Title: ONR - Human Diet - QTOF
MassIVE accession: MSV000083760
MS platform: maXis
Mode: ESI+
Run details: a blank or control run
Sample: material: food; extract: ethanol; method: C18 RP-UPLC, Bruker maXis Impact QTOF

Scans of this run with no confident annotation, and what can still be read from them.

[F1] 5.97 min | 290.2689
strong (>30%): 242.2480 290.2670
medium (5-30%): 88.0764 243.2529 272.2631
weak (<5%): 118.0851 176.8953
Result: C16H36NO3+; most likely C16H35NO3 as [M+H]+. No structure assigned. Likely class: Organonitrogen compounds. Estimated probability 0.81.
Annotated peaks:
- 290.2670 C16H36NO3+ (precursor)
- 242.2480 C15H32NO+ (loss of CH4O2)
- 88.0764 C4H10NO+
Candidates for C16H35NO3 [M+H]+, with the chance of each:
- N,N-bis(2-hydroxyethyl)dodecan-1-amine oxide, CCCCCCCCCCCC[N+]([O-])(CCO)CCO 0.46
- not listed 0.54

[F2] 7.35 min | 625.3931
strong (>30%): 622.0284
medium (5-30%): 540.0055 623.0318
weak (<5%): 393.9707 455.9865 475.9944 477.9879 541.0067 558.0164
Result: Tentative composition C34H57O10+. This spectrum alone may not be enough to confirm it. Much of the strong signal is not assigned to this ion.

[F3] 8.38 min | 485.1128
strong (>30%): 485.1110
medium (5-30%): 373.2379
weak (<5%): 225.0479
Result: The ion is C23H21F3N2NaO3S+. Another ion of the same compound would help confirm this.

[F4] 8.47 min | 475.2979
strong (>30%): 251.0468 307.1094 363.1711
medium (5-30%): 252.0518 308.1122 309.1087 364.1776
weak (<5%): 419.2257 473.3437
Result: C28H44O4P+; most likely C28H43O4P as [M+H]+. No structure assigned. Likely class: Organic phosphoric acids and derivatives. Estimated probability 0.89.
Annotated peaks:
- 363.1711 C20H28O4P+ (loss of C8H16)
- 307.1094 C16H20O4P+ (loss of C12H24)
- 251.0468 C12H12O4P+
Candidates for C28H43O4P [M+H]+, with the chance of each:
- bis(2,4-ditert-butylphenyl) hydrogen phosphate, CC(C)(C)c1ccc(OP(=O)(O)Oc2ccc(C(C)(C)C)cc2C(C)(C)C)c(C(C)(C)C)c1 0.30
- bis(2,6-ditert-butylphenyl) hydrogen phosphate, CC(C)(C)c1cccc(C(C)(C)C)c1OP(=O)(O)Oc1c(C(C)(C)C)cccc1C(C)(C)C 0.07
- CC(C)(C)CC(C)(C)c1ccc(OP(=O)(O)Oc2ccc(C(C)(C)CC(C)(C)C)cc2)cc1 0.04
- bis(3,5-ditert-butylphenyl) hydrogen phosphate, CC(C)(C)c1cc(OP(=O)(O)Oc2cc(C(C)(C)C)cc(C(C)(C)C)c2)cc(C(C)(C)C)c1 0.03
- not listed 0.56

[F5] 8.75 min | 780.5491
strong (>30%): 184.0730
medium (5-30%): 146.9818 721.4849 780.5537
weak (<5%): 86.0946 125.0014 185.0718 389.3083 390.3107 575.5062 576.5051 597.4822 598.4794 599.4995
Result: Tentative composition C42H80NNaO8P+. Likely class: Glycerophospholipids. Estimated probability 0.62.
Annotated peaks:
- 780.5537 C42H80NNaO8P+ (precursor)
- 146.9818 C2H5NaO4P+

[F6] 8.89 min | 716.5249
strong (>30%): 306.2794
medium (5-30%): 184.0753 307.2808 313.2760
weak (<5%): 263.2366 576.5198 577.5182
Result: [M+H]+ of C39H74NO8P; a weak lead is LNAPE 16:0/N-18:2, CCCCCC=CCC=CCCCCCCCC(=O)NCCOP(=O)(O)OCC(O)COC(=O)CCCCCCCCCCCCCCC or something close to it. Likely class: Glycerophospholipids. Estimated probability 0.69.
Annotated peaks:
- 306.2794 C20H36NO+
- 184.0753 C12H10NO+
Candidates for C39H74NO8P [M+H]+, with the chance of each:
- LNAPE 16:0/N-18:2, CCCCCC=CCC=CCCCCCCCC(=O)NCCOP(=O)(O)OCC(O)COC(=O)CCCCCCCCCCCCCCC 0.69
- CCCCCC=CCC=CCCCCCCCC(=O)NCCOP(=O)(O)OCC(COCCCCCCCCCCCCCC)OC(C)=O 0.08
- CCCCCC=CCC=CCCCCCCCC(=O)NCCOP(=O)(O)OCC(COCCCCCCCCCCC(C)C)OC(=O)CC 0.04
- not listed 0.19

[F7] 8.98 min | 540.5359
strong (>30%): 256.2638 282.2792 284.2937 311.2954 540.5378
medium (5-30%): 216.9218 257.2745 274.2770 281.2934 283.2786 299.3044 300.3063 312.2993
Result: The ion is C34H70NO3+. A better scan would help confirm this. Estimated probability 0.93.
Annotated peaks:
- 540.5378 C34H70NO3+ (precursor)
- 311.2954 C20H39O2+
- 282.2792 C18H36NO+
- 256.2638 C16H34NO+

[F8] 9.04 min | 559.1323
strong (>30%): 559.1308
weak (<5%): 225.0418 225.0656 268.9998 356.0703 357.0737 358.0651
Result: Likely siloxane background ion. A better scan would help confirm this. Estimated probability 0.93.

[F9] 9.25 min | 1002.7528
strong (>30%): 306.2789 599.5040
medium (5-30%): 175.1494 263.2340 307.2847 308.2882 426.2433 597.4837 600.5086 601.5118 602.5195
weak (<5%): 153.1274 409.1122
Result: C59H105NO9P+; most likely C59H104NO9P as [M+H]+. No structure assigned. Estimated probability 0.92.
Annotated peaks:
- 599.5040 C39H67O4+
- 597.4837 C32H70O7P+
- 426.2433 C29H32NO2+
- 306.2789 C20H36NO+
- 153.1274 C10H17O+
Candidates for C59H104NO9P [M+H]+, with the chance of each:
- CCCCCC=CCC=CCCCCCCCC(=O)NCCOP(=O)(O)OCC(COC(=O)CCCCCCCC=CCC=CCCCCC)OC(=O)CCCCCCCC=CCC=CCCCCC 0.30
- CCCC=CCC=CCCCCCCCC(=O)OCC(COP(=O)(O)OCCNC(=O)CCCCCCCC=CCC=CCCCCC)OC(=O)CCCCCCCCCC=CCC=CCCCCC 0.06
- not listed 0.64

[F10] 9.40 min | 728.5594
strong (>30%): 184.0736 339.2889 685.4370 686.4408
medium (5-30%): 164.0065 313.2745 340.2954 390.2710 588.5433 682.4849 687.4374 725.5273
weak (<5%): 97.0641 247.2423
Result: Tentative composition C41H79NO7P+. Much of the strong signal is not assigned to this ion.

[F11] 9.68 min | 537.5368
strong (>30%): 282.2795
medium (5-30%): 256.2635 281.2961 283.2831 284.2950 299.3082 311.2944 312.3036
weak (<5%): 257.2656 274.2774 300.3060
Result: [M+H]+ of C34H68N2O2; a weak lead is N-[2-(hexadecanoylamino)ethyl]hexadecanamide, CCCCCCCCCCCCCCCC(=O)NCCNC(=O)CCCCCCCCCCCCCCC or something close to it. Estimated probability 0.65.
Annotated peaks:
- 311.2944 C20H39O2+
- 284.2950 C18H38NO+
- 282.2795 C18H36NO+
- 281.2961 C18H37N2+
- 256.2635 C16H34NO+
Candidates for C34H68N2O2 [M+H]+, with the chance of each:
- N-[2-(hexadecanoylamino)ethyl]hexadecanamide, CCCCCCCCCCCCCCCC(=O)NCCNC(=O)CCCCCCCCCCCCCCC 0.65
- not listed 0.35

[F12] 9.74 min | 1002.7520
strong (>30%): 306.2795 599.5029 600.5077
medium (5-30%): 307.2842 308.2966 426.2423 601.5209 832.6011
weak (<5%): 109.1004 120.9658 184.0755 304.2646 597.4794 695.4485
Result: C59H105NO9P+; most likely C59H104NO9P as [M+H]+. No structure assigned. Likely class: Glycerophospholipids. Estimated probability 0.90.
Annotated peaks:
- 601.5209 C39H69O4+
- 599.5029 C39H67O4+
- 306.2795 C20H36NO+
- 304.2646 C20H34NO+
- 184.0755 C12H10NO+
- 109.1004 C8H13+
Candidates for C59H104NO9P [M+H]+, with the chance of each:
- CCCCCC=CCC=CCCCCCCCC(=O)NCCOP(=O)(O)OCC(COC(=O)CCCCCCCC=CCC=CCCCCC)OC(=O)CCCCCCCC=CCC=CCCCCC 0.30
- CCCC=CCC=CCCCCCCCC(=O)OCC(COP(=O)(O)OCCNC(=O)CCCCCCCC=CCC=CCCCCC)OC(=O)CCCCCCCCCC=CCC=CCCCCC 0.06
- not listed 0.64

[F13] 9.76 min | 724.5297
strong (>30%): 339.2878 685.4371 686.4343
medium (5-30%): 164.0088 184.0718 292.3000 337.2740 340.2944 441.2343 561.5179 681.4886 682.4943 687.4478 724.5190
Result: Tentative composition C41H75NO7P+. A better scan would help confirm this. Much of the strong signal is not assigned to this ion.

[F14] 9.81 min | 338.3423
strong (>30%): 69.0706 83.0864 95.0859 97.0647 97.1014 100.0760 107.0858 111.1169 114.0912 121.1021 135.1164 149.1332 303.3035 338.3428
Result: C22H44NO+; most likely C22H43NO as [M+H]+. No structure assigned. Likely class: Fatty Acyls. Estimated probability 0.98.
Annotated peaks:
- 338.3428 C22H44NO+ (precursor)
- 149.1332 C11H17+ (loss of C11H27NO)
- 135.1164 C10H15+
- 121.1021 C9H13+
- 114.0912 C6H12NO+
- 111.1169 C8H15+
- 107.0858 C8H11+
- 100.0760 C5H10NO+
- 97.1014 C7H13+
- 97.0647 C6H9O+
- 95.0859 C7H11+
- 83.0864 C6H11+
- 69.0706 C5H9+

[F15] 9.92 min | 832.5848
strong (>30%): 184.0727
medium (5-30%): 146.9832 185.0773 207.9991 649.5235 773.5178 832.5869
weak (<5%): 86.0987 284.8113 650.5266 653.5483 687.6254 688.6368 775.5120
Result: Tentative composition C46H84NNaO8P+. Likely class: Glycerophospholipids. Estimated probability 0.61.
Annotated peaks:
- 832.5869 C46H84NNaO8P+ (precursor)
- 687.6254 C43H84NaO4+ (loss of C3NO4P)
- 207.9991 C3H8NNaO6P+

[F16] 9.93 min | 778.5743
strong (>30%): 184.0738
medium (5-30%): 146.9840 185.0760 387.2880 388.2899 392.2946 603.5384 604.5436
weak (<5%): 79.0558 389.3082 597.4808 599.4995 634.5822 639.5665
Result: Tentative composition C45H81NO7P+.
Annotated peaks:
- 392.2946 C27H38NO+
- 387.2880 C25H39O3+
- 184.0738 C5H15NO4P+
- 146.9840 C4H4O4P+

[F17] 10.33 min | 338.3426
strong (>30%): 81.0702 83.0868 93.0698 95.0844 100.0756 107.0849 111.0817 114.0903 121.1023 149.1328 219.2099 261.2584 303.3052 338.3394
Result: The ion is C22H44NO+.

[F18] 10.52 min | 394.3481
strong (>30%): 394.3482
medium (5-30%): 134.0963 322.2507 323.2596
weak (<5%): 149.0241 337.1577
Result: Tentatively DODPA, CC(C)(C)CC(C)(C)c1ccc(Nc2ccc(C(C)(C)CC(C)(C)C)cc2)cc1 (C28H43N, [M+H]+). Likely class: Benzene and substituted derivatives. Estimated probability 0.55.
Annotated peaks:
- 394.3482 C28H44N+ (precursor)
- 323.2596 C23H33N+•
- 134.0963 C9H12N+
Candidates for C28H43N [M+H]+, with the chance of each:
- DODPA, CC(C)(C)CC(C)(C)c1ccc(Nc2ccc(C(C)(C)CC(C)(C)C)cc2)cc1 0.55
- CCCCCC(C)(C)c1ccc(Nc2ccc(C(C)(C)CCCCC)cc2)cc1 0.07
- CCC(C)(C)C(C)(C)c1ccc(Nc2ccc(C(C)(C)C(C)(C)CC)cc2)cc1 0.03
- not listed 0.35

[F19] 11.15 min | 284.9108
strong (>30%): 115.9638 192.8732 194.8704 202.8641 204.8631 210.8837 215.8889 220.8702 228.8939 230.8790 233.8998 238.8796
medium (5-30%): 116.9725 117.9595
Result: Likely inorganic or metal-containing ion. Estimated probability 0.80.

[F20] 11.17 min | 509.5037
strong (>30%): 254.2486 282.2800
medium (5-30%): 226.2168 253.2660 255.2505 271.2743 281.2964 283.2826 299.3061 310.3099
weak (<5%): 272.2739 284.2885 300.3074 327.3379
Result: [M+H]+ of C32H64N2O2; a weak lead is N-[2-(tetradecanoylamino)ethyl]hexadecanamide, CCCCCCCCCCCCCCCC(=O)NCCNC(=O)CCCCCCCCCCCCC or something close to it. Likely class: Fatty Acyls. Estimated probability 0.50.
Annotated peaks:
- 310.3099 C20H40NO+ (loss of C12H25NO)
- 299.3061 C18H39N2O+
- 282.2800 C18H36NO+
- 281.2964 C18H37N2+
- 271.2743 C16H35N2O+
- 254.2486 C16H32NO+
- 226.2168 C14H28NO+
Candidates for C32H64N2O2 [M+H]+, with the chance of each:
- N-[2-(tetradecanoylamino)ethyl]hexadecanamide, CCCCCCCCCCCCCCCC(=O)NCCNC(=O)CCCCCCCCCCCCC 0.50
- not listed 0.50

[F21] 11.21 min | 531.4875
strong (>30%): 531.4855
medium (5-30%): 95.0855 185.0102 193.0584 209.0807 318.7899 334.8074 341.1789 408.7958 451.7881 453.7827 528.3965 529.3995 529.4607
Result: The ion is C32H64N2NaO2+. Another ion of the same compound would help confirm this.

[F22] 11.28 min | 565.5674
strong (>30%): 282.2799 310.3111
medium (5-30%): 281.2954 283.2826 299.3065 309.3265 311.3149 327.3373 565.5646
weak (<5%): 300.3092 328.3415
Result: [M+H]+ of C36H72N2O2; a weak lead is N-[2-(hexadecanoylamino)ethyl]octadecanamide, CCCCCCCCCCCCCCCCCC(=O)NCCNC(=O)CCCCCCCCCCCCCCC or something close to it. Likely class: Fatty Acyls. Estimated probability 0.52.
Annotated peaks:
- 565.5646 C36H73N2O2+ (precursor)
- 327.3373 C20H43N2O+
- 310.3111 C20H40NO+
- 309.3265 C20H41N2+
- 299.3065 C18H39N2O+
- 282.2799 C18H36NO+
- 281.2954 C18H37N2+
Candidates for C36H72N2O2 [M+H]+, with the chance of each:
- N-[2-(hexadecanoylamino)ethyl]octadecanamide, CCCCCCCCCCCCCCCCCC(=O)NCCNC(=O)CCCCCCCCCCCCCCC 0.49
- not listed 0.51

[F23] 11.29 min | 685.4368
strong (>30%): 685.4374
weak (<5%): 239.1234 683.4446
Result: The ion is C42H63NaO4P+. Another ion of the same compound would help confirm this.

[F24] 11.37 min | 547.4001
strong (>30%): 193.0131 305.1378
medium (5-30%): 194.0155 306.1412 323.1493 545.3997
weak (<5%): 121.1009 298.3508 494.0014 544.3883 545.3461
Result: C33H55O6+; most likely C33H54O6 as [M+H]+. No structure assigned. Likely class: Benzene and substituted derivatives. Estimated probability 0.99.
Annotated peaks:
- 323.1493 C17H23O6+
- 305.1378 C17H21O5+
- 193.0131 C9H5O5+
Candidates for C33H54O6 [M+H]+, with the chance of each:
- Tris(2-ethylhexyl)trimellitate, CCCCC(CC)COC(=O)c1ccc(C(=O)OCC(CC)CCCC)c(C(=O)OCC(CC)CCCC)c1 0.27
- trioctyl benzene-1,2,4-tricarboxylate, CCCCCCCCOC(=O)c1ccc(C(=O)OCCCCCCCC)c(C(=O)OCCCCCCCC)c1 0.19
- tris(6-methylheptyl) benzene-1,2,4-tricarboxylate, CC(C)CCCCCOC(=O)c1ccc(C(=O)OCCCCCC(C)C)c(C(=O)OCCCCCC(C)C)c1 0.05
- trioctan-2-yl benzene-1,2,4-tricarboxylate, CCCCCCC(C)OC(=O)c1ccc(C(=O)OC(C)CCCCCC)c(C(=O)OC(C)CCCCCC)c1 0.04
- not listed 0.45

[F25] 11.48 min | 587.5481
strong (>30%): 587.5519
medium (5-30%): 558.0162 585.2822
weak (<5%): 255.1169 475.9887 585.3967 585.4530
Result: The ion is C36H72N2NaO2+. Another ion of the same compound would help confirm this.

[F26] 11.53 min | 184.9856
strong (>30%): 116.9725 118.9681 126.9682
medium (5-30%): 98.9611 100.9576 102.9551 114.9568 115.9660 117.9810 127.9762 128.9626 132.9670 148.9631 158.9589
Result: Likely inorganic or metal-containing ion. Estimated probability 0.80.

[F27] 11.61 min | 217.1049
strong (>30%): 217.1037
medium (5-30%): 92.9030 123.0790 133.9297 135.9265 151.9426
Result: Likely inorganic or metal-containing ion. A better scan would help confirm this. Estimated probability 0.78.

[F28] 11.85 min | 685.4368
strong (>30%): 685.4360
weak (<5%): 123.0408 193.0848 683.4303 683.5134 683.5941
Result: The ion is C42H63NaO4P+. Another ion of the same compound would help confirm this.

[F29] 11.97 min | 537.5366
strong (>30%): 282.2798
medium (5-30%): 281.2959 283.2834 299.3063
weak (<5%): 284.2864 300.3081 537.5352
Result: [M+H]+ of C34H68N2O2; a weak lead is N-[2-(hexadecanoylamino)ethyl]hexadecanamide, CCCCCCCCCCCCCCCC(=O)NCCNC(=O)CCCCCCCCCCCCCCC or something close to it. Likely class: Fatty Acyls. Estimated probability 0.68.
Annotated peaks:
- 537.5352 C34H69N2O2+ (precursor)
- 299.3063 C18H39N2O+
- 282.2798 C18H36NO+
- 281.2959 C18H37N2+
Candidates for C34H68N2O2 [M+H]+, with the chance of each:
- N-[2-(hexadecanoylamino)ethyl]hexadecanamide, CCCCCCCCCCCCCCCC(=O)NCCNC(=O)CCCCCCCCCCCCCCC 0.68
- not listed 0.32
